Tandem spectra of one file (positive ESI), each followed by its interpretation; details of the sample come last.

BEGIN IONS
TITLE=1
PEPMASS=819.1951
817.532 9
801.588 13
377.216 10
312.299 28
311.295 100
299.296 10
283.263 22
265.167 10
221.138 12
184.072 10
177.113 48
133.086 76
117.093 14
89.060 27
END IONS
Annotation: Small ions: 89.060 C4H9O2+. Retention 7.4 min.

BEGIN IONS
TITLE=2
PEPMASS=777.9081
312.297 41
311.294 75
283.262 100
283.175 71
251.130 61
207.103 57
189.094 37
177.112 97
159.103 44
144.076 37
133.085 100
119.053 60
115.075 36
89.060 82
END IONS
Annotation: Small ions: 144.076 C5H10N3O2+, 89.060 C4H9O2+. Retention 7.5 min.

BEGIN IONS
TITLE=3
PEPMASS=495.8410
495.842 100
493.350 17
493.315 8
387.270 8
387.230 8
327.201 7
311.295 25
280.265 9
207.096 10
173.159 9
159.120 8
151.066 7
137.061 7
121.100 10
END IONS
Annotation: Small ions: 137.061 C8H9O2+. Retention 7.9 min.

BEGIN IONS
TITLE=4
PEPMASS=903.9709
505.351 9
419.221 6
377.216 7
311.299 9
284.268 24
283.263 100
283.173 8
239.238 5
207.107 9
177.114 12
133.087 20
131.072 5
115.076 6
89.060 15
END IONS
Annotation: Small ions: 89.060 C4H9O2+. Retention 8.0 min.

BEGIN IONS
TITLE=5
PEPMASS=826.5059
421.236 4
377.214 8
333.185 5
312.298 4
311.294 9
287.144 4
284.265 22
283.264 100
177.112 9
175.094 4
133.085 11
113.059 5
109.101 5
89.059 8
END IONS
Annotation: Small ions: 109.101 C8H13+, 89.059 C4H9O2+. Retention 8.1 min.

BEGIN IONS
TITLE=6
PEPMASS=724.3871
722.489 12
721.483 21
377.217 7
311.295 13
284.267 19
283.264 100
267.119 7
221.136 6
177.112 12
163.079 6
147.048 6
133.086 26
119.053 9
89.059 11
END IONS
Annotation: Small ions: 89.059 C4H9O2+. Retention 8.1 min.

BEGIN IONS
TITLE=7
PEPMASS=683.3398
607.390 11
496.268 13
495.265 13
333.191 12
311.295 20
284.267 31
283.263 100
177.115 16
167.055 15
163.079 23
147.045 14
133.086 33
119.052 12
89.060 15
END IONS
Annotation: Small ions: 89.060 C4H9O2+. Retention 8.1 min.

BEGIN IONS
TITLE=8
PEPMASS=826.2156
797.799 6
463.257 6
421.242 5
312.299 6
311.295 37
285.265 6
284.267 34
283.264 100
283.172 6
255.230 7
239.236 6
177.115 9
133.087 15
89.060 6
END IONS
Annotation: Small ions: 89.060 C4H9O2+. Retention 8.2 min.

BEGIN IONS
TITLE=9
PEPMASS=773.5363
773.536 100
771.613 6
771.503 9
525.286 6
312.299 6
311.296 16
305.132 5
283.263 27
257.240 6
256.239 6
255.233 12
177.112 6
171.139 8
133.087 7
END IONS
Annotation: Tentative composition C40H78NaO12+. Another ion of the same compound would help confirm this. Retention 8.4 min.

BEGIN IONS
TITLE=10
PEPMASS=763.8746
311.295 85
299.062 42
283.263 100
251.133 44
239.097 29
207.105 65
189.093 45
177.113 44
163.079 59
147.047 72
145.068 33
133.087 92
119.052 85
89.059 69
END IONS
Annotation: Small ions: 89.059 C4H9O2+. Retention 8.6 min.

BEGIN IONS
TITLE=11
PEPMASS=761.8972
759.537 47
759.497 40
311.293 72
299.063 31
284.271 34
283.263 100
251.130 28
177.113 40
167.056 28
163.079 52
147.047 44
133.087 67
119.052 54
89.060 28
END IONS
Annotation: Small ions: 89.060 C4H9O2+. Retention 8.6 min.

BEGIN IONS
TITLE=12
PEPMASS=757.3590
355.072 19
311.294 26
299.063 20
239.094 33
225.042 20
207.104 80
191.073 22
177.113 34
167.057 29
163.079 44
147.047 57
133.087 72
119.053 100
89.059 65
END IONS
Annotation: Small ions: 89.059 C4H9O2+. Retention 9.0 min.

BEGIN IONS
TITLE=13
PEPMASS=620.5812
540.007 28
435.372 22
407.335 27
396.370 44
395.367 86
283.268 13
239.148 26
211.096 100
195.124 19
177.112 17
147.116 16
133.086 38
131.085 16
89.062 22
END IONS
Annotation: Small ions: 131.085 C10H11+. Retention 9.2 min.

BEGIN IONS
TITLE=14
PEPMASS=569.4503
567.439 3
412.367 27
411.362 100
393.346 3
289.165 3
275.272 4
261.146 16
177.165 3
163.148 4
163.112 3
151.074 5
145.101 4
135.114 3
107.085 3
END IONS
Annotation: Tentative formulas, best first: C32H61N2O6+ 0.10. Retention 9.2 min.

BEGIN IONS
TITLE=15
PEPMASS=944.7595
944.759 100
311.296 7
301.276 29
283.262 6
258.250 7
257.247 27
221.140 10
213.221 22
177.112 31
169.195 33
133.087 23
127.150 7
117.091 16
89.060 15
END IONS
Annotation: Small ions: 169.195 C12H25+, 89.060 C4H9O2+. Retention 9.3 min.

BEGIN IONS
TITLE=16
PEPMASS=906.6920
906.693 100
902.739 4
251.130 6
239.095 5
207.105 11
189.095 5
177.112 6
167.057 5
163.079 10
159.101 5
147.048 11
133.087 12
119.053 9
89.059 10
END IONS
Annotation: Small ions: 89.059 C4H9O2+. Retention 9.4 min.

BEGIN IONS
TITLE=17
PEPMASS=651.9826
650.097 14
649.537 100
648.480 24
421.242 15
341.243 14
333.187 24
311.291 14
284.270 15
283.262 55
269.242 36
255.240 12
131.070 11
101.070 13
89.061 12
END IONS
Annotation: Small ions: 101.070 C4H9N2O+, 89.061 C4H9O2+. Retention 9.5 min.

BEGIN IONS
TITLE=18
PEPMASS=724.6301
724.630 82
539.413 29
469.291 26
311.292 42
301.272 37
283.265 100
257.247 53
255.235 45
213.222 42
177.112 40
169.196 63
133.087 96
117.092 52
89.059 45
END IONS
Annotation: Ion C40H86NO9+, likely [M+NH4]+ of C40H82O9; structure open. Retention 9.6 min.

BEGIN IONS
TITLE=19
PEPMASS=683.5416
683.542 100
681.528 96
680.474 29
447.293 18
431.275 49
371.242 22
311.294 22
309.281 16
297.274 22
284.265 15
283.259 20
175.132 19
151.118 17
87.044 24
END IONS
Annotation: Small ions: 87.044 C4H7O2+. Retention 9.8 min.

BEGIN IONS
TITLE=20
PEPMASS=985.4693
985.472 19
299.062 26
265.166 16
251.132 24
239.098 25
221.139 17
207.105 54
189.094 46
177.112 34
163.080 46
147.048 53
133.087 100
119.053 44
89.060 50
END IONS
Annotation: Small ions: 89.060 C4H9O2+. Retention 9.8 min.

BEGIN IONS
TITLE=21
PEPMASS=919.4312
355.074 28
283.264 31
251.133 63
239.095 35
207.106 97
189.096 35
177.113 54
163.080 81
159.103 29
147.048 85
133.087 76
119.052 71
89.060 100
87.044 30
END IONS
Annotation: Small ions: 89.060 C4H9O2+, 87.044 C4H7O2+. Retention 9.9 min.

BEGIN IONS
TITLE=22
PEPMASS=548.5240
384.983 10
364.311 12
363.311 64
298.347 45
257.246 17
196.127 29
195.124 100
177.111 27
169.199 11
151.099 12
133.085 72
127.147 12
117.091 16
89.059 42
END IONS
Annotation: Tentative composition C32H70NO5+. A better scan would help confirm this. Retention 9.9 min.

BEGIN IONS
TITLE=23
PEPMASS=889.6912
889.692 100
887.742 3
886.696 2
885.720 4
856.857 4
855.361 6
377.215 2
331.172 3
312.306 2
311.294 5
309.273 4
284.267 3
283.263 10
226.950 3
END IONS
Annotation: Composition C48H98NaO12+; not identified further. Another ion of the same compound would help confirm this. Retention 9.9 min.

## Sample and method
Organism: Homo sapiens
MS platform: maXis
Method: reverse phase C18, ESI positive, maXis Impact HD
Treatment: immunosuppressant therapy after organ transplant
Side: Left
Material: hand skin swab
Extract: methanol 100%
Time: clinic visit
Clinical group: transplant recipients, chronic illness
Title: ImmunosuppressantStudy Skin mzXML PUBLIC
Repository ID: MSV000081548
